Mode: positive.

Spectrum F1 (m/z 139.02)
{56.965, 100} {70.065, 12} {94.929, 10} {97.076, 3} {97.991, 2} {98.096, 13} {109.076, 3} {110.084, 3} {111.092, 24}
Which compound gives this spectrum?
Likely inorganic or metal-containing ion. A better scan would help confirm this. Retention 952 s.

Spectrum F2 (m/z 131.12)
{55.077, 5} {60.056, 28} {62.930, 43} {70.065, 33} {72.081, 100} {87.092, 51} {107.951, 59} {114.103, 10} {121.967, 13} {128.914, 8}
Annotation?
Fragments with one fitting formula: 87.092 C4H11N2+. Retention 951 s.

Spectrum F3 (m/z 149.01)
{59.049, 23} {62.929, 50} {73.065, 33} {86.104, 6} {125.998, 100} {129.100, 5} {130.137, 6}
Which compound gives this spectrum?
Not annotated. Retention 953 s.

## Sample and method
Sample origin: Homo sapiens
MS platform: Q Exactive
Preparation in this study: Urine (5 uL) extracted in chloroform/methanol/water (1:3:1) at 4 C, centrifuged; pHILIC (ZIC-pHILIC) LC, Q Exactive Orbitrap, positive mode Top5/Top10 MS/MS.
This injection: method: pHILIC, Q Exactive, positive mode MS/MS; smoking: NonSmoker; material: urine; clinical group: resistant hypertension patients; extract: chloroform/methanol/water (1:3:1)
Study: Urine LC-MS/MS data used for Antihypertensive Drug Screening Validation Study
